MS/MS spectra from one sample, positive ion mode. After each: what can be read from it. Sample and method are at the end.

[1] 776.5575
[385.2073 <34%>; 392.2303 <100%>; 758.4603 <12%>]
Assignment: Ion formula C45H79NO7P+; adduct and structure open. A better scan would help confirm this. Retention time: 21.4 min.

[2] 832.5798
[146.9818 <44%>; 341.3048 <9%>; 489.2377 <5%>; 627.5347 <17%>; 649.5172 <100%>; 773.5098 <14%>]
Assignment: A weak lead: PC 38:4, C46H84NO8P, [M+Na]+. Retention time: 20.7 min.

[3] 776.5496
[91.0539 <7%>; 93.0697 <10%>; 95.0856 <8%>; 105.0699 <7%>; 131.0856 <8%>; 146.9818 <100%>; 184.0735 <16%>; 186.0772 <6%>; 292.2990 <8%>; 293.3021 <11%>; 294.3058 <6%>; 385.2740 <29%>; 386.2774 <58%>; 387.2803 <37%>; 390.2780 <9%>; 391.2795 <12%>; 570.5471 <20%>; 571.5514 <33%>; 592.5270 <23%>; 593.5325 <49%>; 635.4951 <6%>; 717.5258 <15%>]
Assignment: Low-mass fragments fit 131.0856 C10H11+, 95.0856 C7H11+, 93.0697 C7H9+. Retention time: 19.8 min.

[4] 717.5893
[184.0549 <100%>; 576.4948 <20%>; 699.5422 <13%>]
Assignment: Ion formula C40H82N2O6P+; adduct and structure open. A better scan would help confirm this. Much of the strong signal is not assigned to this ion. Retention time: 19.3 min.

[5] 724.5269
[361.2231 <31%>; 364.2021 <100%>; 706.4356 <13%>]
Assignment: A weak lead: PE 36:3, C41H76NO8P, [M+H-H2O]+. Retention time: 20.1 min.

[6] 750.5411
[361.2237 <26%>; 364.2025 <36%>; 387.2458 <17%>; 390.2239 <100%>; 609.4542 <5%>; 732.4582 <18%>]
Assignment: Tentative composition C43H77NO7P+. A better scan would help confirm this. Retention time: 20.2 min.

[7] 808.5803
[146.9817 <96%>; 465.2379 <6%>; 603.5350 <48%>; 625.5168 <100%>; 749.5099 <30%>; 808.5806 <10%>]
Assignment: Tentative composition C44H84NNaO8P+. Class: Glycerophospholipids. Retention time: 20.9 min.

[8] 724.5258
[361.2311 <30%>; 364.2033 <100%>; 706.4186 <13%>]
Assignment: Tentative composition C41H75NO7P+. Class: Glycerophospholipids. A better scan would help confirm this. Retention time: 20.2 min.

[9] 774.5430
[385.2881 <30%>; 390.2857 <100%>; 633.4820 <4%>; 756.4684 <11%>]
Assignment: Ion formula C45H77NO7P+; adduct and structure open. A better scan would help confirm this. Retention time: 19.8 min.

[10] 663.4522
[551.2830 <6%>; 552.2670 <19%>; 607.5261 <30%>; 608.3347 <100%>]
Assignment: Ion formula C42H64O4P+; adduct and structure open. A better scan would help confirm this. Much of the strong signal is not assigned to this ion. Retention time: 21.0 min.

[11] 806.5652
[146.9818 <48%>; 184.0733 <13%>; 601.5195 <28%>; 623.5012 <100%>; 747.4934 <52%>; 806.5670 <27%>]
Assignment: Likely the lipid PC 36:3 (C44H82NO8P, [M+Na]+). Retention time: 19.4 min.

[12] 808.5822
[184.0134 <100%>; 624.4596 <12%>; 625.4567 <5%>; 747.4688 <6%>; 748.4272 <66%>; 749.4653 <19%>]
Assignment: Tentative composition C46H83NO8P+. A better scan would help confirm this. Retention time: 19.5 min.

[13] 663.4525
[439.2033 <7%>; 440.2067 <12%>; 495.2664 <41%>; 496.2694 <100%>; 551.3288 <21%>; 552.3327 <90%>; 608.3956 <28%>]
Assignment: Likely Tris(2,4-di-tert-butylphenyl)phosphate, CC(C)(C)c1ccc(OP(=O)(Oc2ccc(C(C)(C)C)cc2C(C)(C)C)Oc2ccc(C(C)(C)C)cc2C(C)(C)C)c(C(C)(C)C)c1 (C42H63O4P, [M+H]+). Retention time: 21.1 min.

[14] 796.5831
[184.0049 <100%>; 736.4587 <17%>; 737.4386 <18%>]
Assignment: Tentative composition C45H83NO8P+. Much of the strong signal is not assigned to this ion. Retention time: 19.7 min.

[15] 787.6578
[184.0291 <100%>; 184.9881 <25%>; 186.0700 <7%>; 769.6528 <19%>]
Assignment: A weak lead: SM 40:2;O2, C45H90N2O6P, [M]+. The selected precursor is its M+2 isotope peak. Retention time: 22.2 min.

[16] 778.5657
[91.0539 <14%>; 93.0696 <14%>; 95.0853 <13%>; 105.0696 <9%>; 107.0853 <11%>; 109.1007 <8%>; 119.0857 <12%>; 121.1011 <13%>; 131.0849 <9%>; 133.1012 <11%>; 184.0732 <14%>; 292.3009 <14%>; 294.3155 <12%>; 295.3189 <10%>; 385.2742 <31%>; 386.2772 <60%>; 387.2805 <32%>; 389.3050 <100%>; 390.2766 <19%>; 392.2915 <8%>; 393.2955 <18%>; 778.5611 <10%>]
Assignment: Tentative composition C45H79NO7P+. The selected precursor is its M+2 isotope peak. Retention time: 21.5 min.

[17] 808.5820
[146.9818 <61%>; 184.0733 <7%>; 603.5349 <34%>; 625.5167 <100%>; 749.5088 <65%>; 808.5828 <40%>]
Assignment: Tentative composition C44H84NNaO8P+. Class: Glycerophospholipids. Retention time: 20.8 min.

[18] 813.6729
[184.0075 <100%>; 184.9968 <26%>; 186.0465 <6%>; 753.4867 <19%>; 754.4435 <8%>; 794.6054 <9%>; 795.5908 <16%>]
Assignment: A weak lead: SM 42:3;O2, C47H91N2O6P, [M+H]+. The selected precursor is its M+2 isotope peak. Retention time: 22.1 min.

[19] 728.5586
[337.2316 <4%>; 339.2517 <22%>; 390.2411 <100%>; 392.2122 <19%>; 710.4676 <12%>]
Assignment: Tentative composition C41H79NO7P+. Retention time: 21.8 min.

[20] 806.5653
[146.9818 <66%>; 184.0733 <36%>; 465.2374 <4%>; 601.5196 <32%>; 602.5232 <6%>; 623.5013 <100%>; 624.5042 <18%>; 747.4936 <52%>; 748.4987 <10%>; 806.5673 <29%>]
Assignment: Tentative composition C44H82NNaO8P+. Class: Glycerophospholipids. Retention time: 19.1 min.

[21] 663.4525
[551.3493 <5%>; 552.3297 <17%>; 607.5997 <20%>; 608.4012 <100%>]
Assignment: Ion formula C42H64O4P+; adduct and structure open. A better scan would help confirm this. Retention time: 21.1 min.

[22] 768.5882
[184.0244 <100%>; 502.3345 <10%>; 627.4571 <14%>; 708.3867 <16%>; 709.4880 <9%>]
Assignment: Tentative composition C44H83NO7P+. Retention time: 20.2 min.

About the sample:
Species: Homo sapiens
Instrument: LTQ Velos ETD
Clinical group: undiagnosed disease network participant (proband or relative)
Method: LC-MS/MS lipidomics positive mode
Material: blood plasma
Dataset: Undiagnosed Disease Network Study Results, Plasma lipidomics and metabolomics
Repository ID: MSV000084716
